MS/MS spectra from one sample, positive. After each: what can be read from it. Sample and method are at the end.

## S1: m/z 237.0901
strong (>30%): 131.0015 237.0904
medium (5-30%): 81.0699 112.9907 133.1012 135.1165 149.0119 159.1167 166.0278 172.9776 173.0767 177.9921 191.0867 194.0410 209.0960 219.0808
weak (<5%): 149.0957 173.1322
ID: Best ion formula, uncertain: C16H13O2+. This spectrum alone may not be enough to confirm it. Elutes at 3.5 min.

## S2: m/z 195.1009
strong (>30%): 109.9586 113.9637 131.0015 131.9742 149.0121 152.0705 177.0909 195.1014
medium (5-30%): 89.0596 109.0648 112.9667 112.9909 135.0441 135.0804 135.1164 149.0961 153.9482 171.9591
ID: Best ion formula, uncertain: C11H15O3+. Another ion of the same compound would help confirm this. Some main peaks are unassigned, so the spectrum may be mixed. Elutes at 3.9 min.

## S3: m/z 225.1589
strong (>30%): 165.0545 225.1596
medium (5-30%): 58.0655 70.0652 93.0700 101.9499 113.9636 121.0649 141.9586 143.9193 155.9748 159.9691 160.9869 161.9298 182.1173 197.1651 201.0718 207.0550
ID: Best ion formula, uncertain: C12H21N2O2+. Another ion of the same compound would help confirm this. Elutes at 3.8 min.

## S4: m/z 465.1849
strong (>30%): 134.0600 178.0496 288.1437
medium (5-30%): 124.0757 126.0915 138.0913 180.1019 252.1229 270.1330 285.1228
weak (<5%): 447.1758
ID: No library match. Candidate ion formulas, none certain: C22H29N2O9+ 0.85. The first would be C22H28N2O9 as [M+H]+. If C22H29N2O9+: fragment formulas: 447.1758 C22H27N2O8+, 288.1437 C13H22NO6+, 285.1228 C16H17N2O3+, 270.1330 C13H20NO5+, 252.1229 C13H18NO4+, 180.1019 C10H14NO2+, 178.0496 C9H8NO3+, 138.0913 C8H12NO+, 134.0600 C8H8NO+, 126.0915 C7H12NO+, 124.0757 C7H10NO+. Neutral losses: C6H12O6 to 285.1228. Elutes at 4.0 min.

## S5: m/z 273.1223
strong (>30%): 84.0807 [C5H10N+ (loss of C10H7NO3)] 273.1228 [precursor]
medium (5-30%): 162.0548 [C9H8NO2+ (loss of C6H9NO)]
ID: C15H17N2O3+; most likely C15H16N2O3 as [M+H]+. No structure assigned. Estimated probability 0.89. Elutes at 3.7 min.

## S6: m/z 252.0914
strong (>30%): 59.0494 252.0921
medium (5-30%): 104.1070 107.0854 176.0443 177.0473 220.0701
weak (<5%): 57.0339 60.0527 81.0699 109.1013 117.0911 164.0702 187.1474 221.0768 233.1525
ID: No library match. No formula scored well. Fragments with one fitting formula: 117.0911 C6H13O2+, 107.0854 C8H11+, 104.1070 C5H14NO+, 81.0699 C6H9+, 59.0494 C3H7O+. Possible markers: 104.1070 (choline). Elutes at 3.7 min.

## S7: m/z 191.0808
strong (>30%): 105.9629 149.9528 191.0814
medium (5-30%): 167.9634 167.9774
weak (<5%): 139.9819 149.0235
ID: Best ion formula, uncertain: C10H11N2O2+. Possibly formed in the source. Some main peaks are unassigned, so the spectrum may be mixed. Elutes at 3.6 min.

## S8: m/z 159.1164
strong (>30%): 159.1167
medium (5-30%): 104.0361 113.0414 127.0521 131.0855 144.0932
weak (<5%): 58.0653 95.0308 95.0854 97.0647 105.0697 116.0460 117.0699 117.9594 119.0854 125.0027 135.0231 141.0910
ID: Composition C12H15+; not identified further. Possibly formed in the source. Elutes at 3.6 min.

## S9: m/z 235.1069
strong (>30%): 191.0816 [C10H11N2O2+ (loss of C2H4O)] 217.0971 [C12H13N2O2+ (loss of H2O)] 235.1079 [precursor]
medium (5-30%): 81.0699 [C6H9+ (loss of C6H6N2O3)] 119.0856 [C9H11+ (loss of C3H4N2O3)] 131.0017 147.0920 [C9H11N2+ (loss of C3H4O3)] 147.1168 [C11H15+ (loss of CN2O3)] 149.0119 161.1328 175.1118 179.1074 [C11H15O2+ (loss of CN2O)] 189.1026 [C11H13N2O+ (loss of CH2O2)] 189.1278 194.1154 217.1592
weak (<5%): 95.0854 [C7H11+ (loss of C5H4N2O3)] 107.9597
ID: Best ion formula, uncertain: C12H15N2O3+. Possibly formed in the source. Estimated probability 0.53. Elutes at 3.6 min.

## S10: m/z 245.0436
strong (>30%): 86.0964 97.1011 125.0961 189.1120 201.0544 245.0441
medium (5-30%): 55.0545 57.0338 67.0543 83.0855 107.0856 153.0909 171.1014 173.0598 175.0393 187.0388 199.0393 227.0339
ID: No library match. No formula scored well. Neutral losses: H2O to 227.0339, CO2 to 201.0544, CH2O2 to 199.0393. Fragments with one fitting formula: 67.0543 C5H7+, 57.0338 C3H5O+, 55.0545 C4H7+. Elutes at 3.6 min.

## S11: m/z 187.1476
strong (>30%): 145.1012 [C11H13+ (loss of C3H6)] 187.1479 [precursor]
medium (5-30%): 81.0700 [C6H9+ (loss of C8H10)] 131.0855 [C10H11+ (loss of C4H8)] 159.1168 [C12H15+ (loss of C2H4)] 164.9844
weak (<5%): 57.0702 [C4H9+ (loss of C10H10)] 88.0218 93.0701 [C7H9+ (loss of C7H10)] 95.0855 [C7H11+ (loss of C7H8)] 105.0700 [C8H9+ (loss of C6H10)] 107.0855 [C8H11+ (loss of C6H8)] 113.9637 117.0697 [C9H9+ (loss of C5H10)] 119.0856 [C9H11+ (loss of C5H8)] 133.1013 [C10H13+ (loss of C4H6)] 145.0648 163.0176
ID: Composition C14H19+; not identified further. This scan alone may not settle the call. Estimated probability 0.92. Elutes at 3.8 min.

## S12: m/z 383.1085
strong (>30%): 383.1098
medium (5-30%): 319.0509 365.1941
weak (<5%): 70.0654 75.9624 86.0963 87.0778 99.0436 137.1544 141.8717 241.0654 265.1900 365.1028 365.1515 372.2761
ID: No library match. No formula scored well. Fragments with one fitting formula: 99.0436 C5H7O2+, 86.0963 C5H12N+, 70.0654 C4H8N+. Possible markers: 86.0963 (leucine or isoleucine immonium), 70.0654 (proline immonium). Elutes at 3.5 min.

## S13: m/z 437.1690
strong (>30%): 72.0807 [C4H10N+] 378.0970 [C21H16NO6+ (loss of C3H9N)] 420.1434 [C24H22NO6+ (loss of NH3)]
medium (5-30%): 366.0975 [C20H16NO6+ (loss of C4H9N)]
weak (<5%): 203.0698 [C12H11O3+] 437.1683 [precursor]
ID: Best ion formula, uncertain: C24H25N2O6+. Estimated probability 0.82. Elutes at 3.7 min.

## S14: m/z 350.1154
strong (>30%): 160.0426 [C6H10NO2S+ (loss of C10H10N2O2)]
medium (5-30%): 84.0807 [C5H10N+] 114.0370 [C5H8NS+] 191.0808 [C10H11N2O2+ (loss of C6H9NO2S)] 223.0755 269.0805 304.2016
ID: Likely Ampicillin, CC1(C)SC2C(NC(=O)C(N)c3ccccc3)C(=O)N2C1C(=O)O or a close isomer (C16H19N3O4S, [M+H]+). Class: Lactams. Estimated probability 0.84. Elutes at 3.7 min.
Candidates for C16H19N3O4S [M+H]+, with the chance of each: Ampicillin, CC1(C)SC2C(NC(=O)C(N)c3ccccc3)C(=O)N2C1C(=O)O: 0.84; CC1(C)SC(C2NC(=O)C(c3ccccc3)NC2=O)NC1C(=O)O: 0.04; other: 0.12

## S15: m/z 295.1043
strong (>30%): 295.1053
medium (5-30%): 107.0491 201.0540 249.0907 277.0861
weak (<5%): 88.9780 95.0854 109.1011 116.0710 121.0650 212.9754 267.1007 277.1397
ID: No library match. No formula scored well. Fragments with one fitting formula: 121.0650 C8H9O+, 116.0710 C5H10NO2+, 109.1011 C8H13+, 107.0491 C7H7O+, 95.0854 C7H11+. Elutes at 3.7 min.

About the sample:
Source given for the study: Mammalia
Instrument: Q Exactive
Method: LC-MS/MS, Q Exactive, DDA
Project: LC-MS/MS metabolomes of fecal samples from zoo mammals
